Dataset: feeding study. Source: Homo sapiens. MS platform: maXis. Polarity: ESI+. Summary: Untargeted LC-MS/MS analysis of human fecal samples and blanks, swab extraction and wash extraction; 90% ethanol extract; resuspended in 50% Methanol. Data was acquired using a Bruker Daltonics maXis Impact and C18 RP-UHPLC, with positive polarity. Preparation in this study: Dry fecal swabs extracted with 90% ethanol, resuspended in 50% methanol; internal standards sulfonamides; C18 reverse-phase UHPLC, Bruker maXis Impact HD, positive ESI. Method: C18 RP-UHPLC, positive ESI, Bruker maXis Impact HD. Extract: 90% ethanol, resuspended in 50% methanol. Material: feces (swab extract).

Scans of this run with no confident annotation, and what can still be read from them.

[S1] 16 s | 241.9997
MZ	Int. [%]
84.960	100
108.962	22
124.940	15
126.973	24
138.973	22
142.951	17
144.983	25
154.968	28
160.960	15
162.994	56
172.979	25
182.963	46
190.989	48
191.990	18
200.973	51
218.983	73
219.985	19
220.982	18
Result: Likely inorganic or metal-containing ion. Estimated probability 0.80.

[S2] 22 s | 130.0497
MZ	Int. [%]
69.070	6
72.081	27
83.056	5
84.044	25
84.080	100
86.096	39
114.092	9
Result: C5H8NO3+; most likely C5H7NO3 as [M+H]+. No structure assigned. Much of the strong signal is not assigned to this ion.

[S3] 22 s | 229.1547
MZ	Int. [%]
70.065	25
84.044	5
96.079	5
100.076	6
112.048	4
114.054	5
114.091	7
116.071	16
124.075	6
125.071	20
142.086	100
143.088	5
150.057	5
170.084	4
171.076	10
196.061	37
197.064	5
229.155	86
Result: C11H21N2O3+; most likely C11H20N2O3 as [M+H]+. No structure assigned. Estimated probability 0.79.
Peaks: 70.065 C4H8N+ | 84.044 C4H6NO+ | 100.076 C5H10NO+ | 114.054 C5H8NO2+ | 114.091 C6H12NO+ | 116.071 C5H10NO2+ | 124.075 C7H10NO+ | 125.071 C6H9N2O+ | 142.086 C7H12NO2+ (loss of C4H9NO) | 171.076 C7H11N2O3+ (loss of C4H10) | 229.155 C11H21N2O3+ (precursor)

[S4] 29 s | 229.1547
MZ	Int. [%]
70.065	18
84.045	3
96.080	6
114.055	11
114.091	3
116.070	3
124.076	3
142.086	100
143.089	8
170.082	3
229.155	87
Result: Tentatively Tmap, CC(C(=O)N1CCCC1C(=O)[O-])[N+](C)(C)C (C11H21N2O3, [M]+). Estimated probability 0.68.
Peaks: 70.065 C4H8N+ | 96.080 C6H10N+ | 114.055 C5H8NO2+ | 142.086 C7H12NO2+ (loss of C4H9NO) | 229.155 C11H21N2O3+ (precursor)
Chance of each structure: 68% Tmap, CC(C(=O)N1CCCC1C(=O)[O-])[N+](C)(C)C as [M]+ | 3% C[N+](C)(C)CCC(=O)N1CCCC1C(=O)O as [M]+ (in silico) | 29% none of these

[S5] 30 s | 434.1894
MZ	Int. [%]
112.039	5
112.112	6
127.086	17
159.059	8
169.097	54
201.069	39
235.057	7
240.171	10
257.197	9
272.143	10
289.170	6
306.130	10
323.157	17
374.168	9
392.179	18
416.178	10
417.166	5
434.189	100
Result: C17H32N5O4S2+; most likely C17H31N5O4S2 as [M+H]+. No structure assigned. Likely class: Carboxylic acids and derivatives. Estimated probability 0.85.
Peaks: 112.039 C5H6NO2+ | 112.112 C7H14N+ | 127.086 C6H11N2O+ | 159.059 C6H11N2OS+ | 169.097 C8H13N2O2+ | 240.171 C12H22N3O2+ | 257.197 C12H25N4O2+ | 272.143 C12H22N3O2S+ | 289.170 C12H25N4O2S+ | 306.130 C12H24N3O2S2+ | 323.157 C12H27N4O2S2+ | 374.168 C15H28N5O2S2+ (loss of C2H4O2) | 392.179 C15H30N5O3S2+ (loss of C2H2O) | 416.178 C17H30N5O3S2+ (loss of H2O) | 434.189 C17H32N5O4S2+ (precursor)

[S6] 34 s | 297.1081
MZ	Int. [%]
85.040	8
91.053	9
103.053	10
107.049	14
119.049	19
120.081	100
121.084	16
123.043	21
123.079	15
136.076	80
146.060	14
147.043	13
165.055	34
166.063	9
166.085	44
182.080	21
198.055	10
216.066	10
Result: C13H17N2O6+; most likely C13H16N2O6 as [M+H]+. No structure assigned. Estimated probability 0.88.
Peaks: 85.040 C3H5N2O+ | 91.053 C7H7+ | 103.053 C8H7+ | 107.049 C7H7O+ | 119.049 C8H7O+ | 120.081 C8H10N+ | 136.076 C8H10NO+ | 146.060 C9H8NO+ | 147.043 C9H7O2+ | 165.055 C9H9O3+ | 198.055 C12H8NO2+ (loss of CH9NO4) | 216.066 C12H10NO3+ (loss of CH7NO3)
Chance of each structure for C13H16N2O6 [M+H]+: 6% NC(CC(=O)NC(Cc1ccc(O)cc1)C(=O)O)C(=O)O | 6% Aspartyltyrosine, NC(CC(=O)O)C(=O)NC(Cc1ccc(O)cc1)C(=O)O | 88% none of these

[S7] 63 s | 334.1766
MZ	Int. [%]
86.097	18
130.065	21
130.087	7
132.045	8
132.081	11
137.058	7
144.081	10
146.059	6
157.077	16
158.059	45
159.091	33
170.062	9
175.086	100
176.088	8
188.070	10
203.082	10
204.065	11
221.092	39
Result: C17H24N3O4+; most likely C17H23N3O4 as [M+H]+. No structure assigned. Likely class: Carboxylic acids and derivatives. Estimated probability 0.78.
Peaks: 130.065 C9H8N+ | 130.087 C6H12NO2+ | 132.045 C8H6NO+ | 132.081 C9H10N+ | 144.081 C10H10N+ | 146.059 C9H8NO+ | 158.059 C10H8NO+ | 159.091 C10H11N2+ | 175.086 C10H11N2O+ | 188.070 C11H10NO2+ | 203.082 C11H11N2O2+ | 204.065 C11H10NO3+ | 221.092 C11H13N2O3+
Chance of each structure for C17H23N3O4 [M+H]+: 11% CC(C)CC(NC(=O)C(N)CC1C(=O)Nc2ccccc21)C(=O)O | 4% CC(C)CC(N)C(=O)NC(CC1C(=O)Nc2ccccc21)C(=O)O (in silico) | 85% none of these

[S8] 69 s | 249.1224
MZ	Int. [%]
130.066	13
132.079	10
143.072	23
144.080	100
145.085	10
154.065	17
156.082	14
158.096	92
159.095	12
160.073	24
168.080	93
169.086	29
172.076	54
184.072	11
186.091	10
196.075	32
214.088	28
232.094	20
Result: C13H17N2O3+; most likely C13H16N2O3 as [M+H]+. No structure assigned. Estimated probability 0.81.
Peaks: 130.066 C9H8N+ | 143.072 C10H9N+• | 144.080 C10H10N+ | 154.065 C11H8N+ (loss of C2H9NO3) | 158.096 C11H12N+ (loss of C2H5NO3) | 168.080 C12H10N+ (loss of CH7NO3) | 172.076 C11H10NO+ (loss of C2H7NO2) | 186.091 C12H12NO+ (loss of CH5NO2) | 196.075 C13H10NO+ (loss of 2 H2O + NH3)
Chance of each structure for C13H16N2O3 [M+H]+: 26% 2-amino-3-[2-(2-hydroxyethyl)-1H-indol-3-yl]propanoic acid, NC(Cc1c(CCO)[nH]c2ccccc12)C(=O)O | 6% NC(CC12COCC1Nc1ccccc12)C(=O)O | 4% NC(CC12CCOC1Nc1ccccc12)C(=O)O | 4% NC(CC12OCCC1Nc1ccccc12)C(=O)O | 60% none of these

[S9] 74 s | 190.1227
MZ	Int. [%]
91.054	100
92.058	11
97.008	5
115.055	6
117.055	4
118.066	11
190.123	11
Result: C12H16NO+; most likely C12H15NO as [M+H]+. No structure assigned. Estimated probability 0.81.
Peaks: 91.054 C7H7+ (loss of C5H9NO) | 118.066 C8H8N+ (loss of C4H8O) | 190.123 C12H16NO+ (precursor)
Chance of each structure for C12H15NO [M+H]+: 30% 2-benzyl-4,4-dimethyl-5H-1,3-oxazole, CC1(C)COC(Cc2ccccc2)=N1 | 70% none of these

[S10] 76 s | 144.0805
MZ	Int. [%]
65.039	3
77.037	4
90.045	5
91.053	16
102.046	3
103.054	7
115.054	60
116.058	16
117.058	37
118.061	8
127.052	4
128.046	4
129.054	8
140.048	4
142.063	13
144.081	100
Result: Composition C10H10N+; not identified further. This scan alone may not settle the call. Estimated probability 0.98.
Peaks: 65.039 C5H5+ (loss of C5H5N) | 91.053 C7H7+ (loss of C3H3N) | 103.054 C8H7+ (loss of C2H3N) | 115.054 C9H7+ (loss of CH3N) | 144.081 C10H10N+ (precursor)

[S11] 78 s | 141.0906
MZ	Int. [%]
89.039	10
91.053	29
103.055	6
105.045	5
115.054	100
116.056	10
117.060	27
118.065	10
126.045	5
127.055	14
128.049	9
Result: No confident formula. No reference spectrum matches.

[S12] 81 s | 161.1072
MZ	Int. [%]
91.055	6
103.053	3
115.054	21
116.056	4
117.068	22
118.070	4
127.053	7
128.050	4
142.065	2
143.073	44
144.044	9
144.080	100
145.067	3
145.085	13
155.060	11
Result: Likely Tryptamine, NCCc1c[nH]c2ccccc12 (C10H12N2, [M+H]+). Likely class: Indoles and derivatives. Estimated probability 0.83.
Peaks: 91.055 C7H7+ (loss of C3H6N2) | 115.054 C9H7+ (loss of CH6N2) | 143.073 C10H9N+• | 144.080 C10H10N+ (loss of NH3)
Chance of each structure for C10H12N2 [M+H]+: 83% Tryptamine, NCCc1c[nH]c2ccccc12 | 17% none of these

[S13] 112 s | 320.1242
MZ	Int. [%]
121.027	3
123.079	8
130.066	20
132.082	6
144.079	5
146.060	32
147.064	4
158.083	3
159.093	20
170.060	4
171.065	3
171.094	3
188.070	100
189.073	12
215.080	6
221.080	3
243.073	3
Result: Tentatively aspartyltryptophan, NC(CC(=O)O)C(=O)NC(Cc1c[nH]c2ccccc12)C(=O)O or a related isomer (C15H17N3O5, [M+H]+). Likely class: Carboxylic acids and derivatives. Estimated probability 0.61.
Peaks: 130.066 C9H8N+ | 146.060 C9H8NO+ | 188.070 C11H10NO2+
Chance of each structure for C15H17N3O5 [M+H]+: 61% aspartyltryptophan, NC(CC(=O)O)C(=O)NC(Cc1c[nH]c2ccccc12)C(=O)O | 4% NC(CC(=O)NC(Cc1c[nH]c2ccccc12)C(=O)O)C(=O)O | 35% none of these

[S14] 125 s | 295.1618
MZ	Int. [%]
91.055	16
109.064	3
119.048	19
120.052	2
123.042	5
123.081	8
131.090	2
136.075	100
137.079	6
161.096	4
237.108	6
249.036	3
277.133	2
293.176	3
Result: By mass alone: 91.055 C7H7+. Possible markers: 91.055 (benzyl or tropylium). No confident formula. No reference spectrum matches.

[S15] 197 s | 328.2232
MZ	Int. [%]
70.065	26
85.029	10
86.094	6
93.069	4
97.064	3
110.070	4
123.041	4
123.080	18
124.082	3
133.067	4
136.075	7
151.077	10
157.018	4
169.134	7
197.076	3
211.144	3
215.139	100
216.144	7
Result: Tentatively Ile-Pro-Val, CCC(C)C(N)C(=O)N1CCCC1C(=O)NC(C(=O)O)C(C)C or a related isomer (C16H29N3O4, [M+H]+). Estimated probability 0.52.
Peaks: 70.065 C4H8N+ | 85.029 C4H5O2+ | 136.075 C8H10NO+ | 169.134 C9H17N2O+ | 215.139 C10H19N2O3+
Chance of each structure for C16H29N3O4 [M+H]+: 27% Leu-Pro-Val, CC(C)CC(N)C(=O)N1CCCC1C(=O)NC(C(=O)O)C(C)C | 23% Ile-Pro-Val, CCC(C)C(N)C(=O)N1CCCC1C(=O)NC(C(=O)O)C(C)C | 50% none of these
